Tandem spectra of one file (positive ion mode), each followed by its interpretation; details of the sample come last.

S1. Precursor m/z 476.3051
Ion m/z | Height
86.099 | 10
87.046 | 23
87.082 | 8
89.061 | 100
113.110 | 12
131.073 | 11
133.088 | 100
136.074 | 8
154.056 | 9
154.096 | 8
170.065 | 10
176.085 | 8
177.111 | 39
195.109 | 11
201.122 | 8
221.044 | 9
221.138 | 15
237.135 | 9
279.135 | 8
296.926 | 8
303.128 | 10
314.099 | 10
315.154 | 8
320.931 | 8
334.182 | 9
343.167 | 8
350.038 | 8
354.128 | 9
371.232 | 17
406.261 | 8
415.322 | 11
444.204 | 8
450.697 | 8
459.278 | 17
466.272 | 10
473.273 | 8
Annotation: Tentative composition C20H46NO11+. Eluted at 3.3 min.
Assigned peaks: 170.065 = C4H12NO6+; 177.111 = C8H17O4+; 221.138 = C10H21O5+; 303.128 = C10H23O10+; 459.278 = C20H43O11+ loss of NH3

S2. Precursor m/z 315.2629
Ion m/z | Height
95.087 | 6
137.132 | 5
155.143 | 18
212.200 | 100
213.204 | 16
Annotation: Tentatively 2-[3-(decanoylamino)propyl-dimethylazaniumyl]acetate, CCCCCCCCCC(=O)NCCC[N+](C)(C)CC(=O)[O-] (C17H34N2O3, [M+H]+). Eluted at 4.8 min.
Assigned peaks: 95.087 = C7H11+; 137.132 = C10H17+; 155.143 = C10H19O+; 212.200 = C13H26NO+
Ranked candidates for C17H34N2O3 [M+H]+: 2-[3-(decanoylamino)propyl-dimethylazaniumyl]acetate, CCCCCCCCCC(=O)NCCC[N+](C)(C)CC(=O)[O-] 0.53; something else 0.47

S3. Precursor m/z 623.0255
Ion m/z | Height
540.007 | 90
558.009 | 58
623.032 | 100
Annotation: Likely inorganic or metal-containing ion. A better scan would help confirm this. Eluted at 0.0 min.

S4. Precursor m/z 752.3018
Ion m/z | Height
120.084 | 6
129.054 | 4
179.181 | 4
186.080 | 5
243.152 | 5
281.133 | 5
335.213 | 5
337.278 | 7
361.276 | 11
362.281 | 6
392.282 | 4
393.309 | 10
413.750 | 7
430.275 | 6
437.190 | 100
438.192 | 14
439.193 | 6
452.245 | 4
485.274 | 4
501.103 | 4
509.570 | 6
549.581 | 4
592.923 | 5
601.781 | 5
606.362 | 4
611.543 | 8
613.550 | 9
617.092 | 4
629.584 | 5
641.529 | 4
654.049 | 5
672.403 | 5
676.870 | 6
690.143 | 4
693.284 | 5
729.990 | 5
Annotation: Formula candidates: C39H50N3O8S2+ 0.20. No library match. Eluted at 6.1 min.

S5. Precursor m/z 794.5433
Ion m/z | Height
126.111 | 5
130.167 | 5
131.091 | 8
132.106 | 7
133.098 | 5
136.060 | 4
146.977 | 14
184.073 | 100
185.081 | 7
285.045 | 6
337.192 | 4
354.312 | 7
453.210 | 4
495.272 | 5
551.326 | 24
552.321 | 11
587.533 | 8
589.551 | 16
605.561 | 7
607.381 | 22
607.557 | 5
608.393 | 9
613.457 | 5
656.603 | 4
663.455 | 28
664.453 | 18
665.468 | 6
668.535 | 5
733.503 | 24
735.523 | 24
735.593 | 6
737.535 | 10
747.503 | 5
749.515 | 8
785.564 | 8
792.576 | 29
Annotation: Tentative composition C43H82KNO7P+. This ion alone may not settle the call. Eluted at 13.1 min.

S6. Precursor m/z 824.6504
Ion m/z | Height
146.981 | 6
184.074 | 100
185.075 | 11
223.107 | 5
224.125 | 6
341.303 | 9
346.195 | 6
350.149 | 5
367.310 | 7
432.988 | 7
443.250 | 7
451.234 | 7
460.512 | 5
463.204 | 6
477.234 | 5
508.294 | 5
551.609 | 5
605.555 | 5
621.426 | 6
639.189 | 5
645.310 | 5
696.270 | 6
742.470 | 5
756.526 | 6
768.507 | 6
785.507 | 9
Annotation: Ion C48H91NO7P+, likely [M+H]+ of C48H90NO7P; structure open. Eluted at 7.3 min.
Assigned peaks: 223.107 = C9H20O4P+; 341.303 = C21H41O3+; 350.149 = C18H25NO4P+; 551.609 = C38H79O+

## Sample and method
Organism: Homo sapiens
Mass spectrometer: maXis
Run details: method: Bruker maXis Impact II, C18 reversed-phase LC-MS/MS; clinical group: cystic fibrosis; extract: ethyl acetate and methanol; material: sputum
Data set: Longitudinal CF Sputum Samples
Tags: Cystic Fibrosis
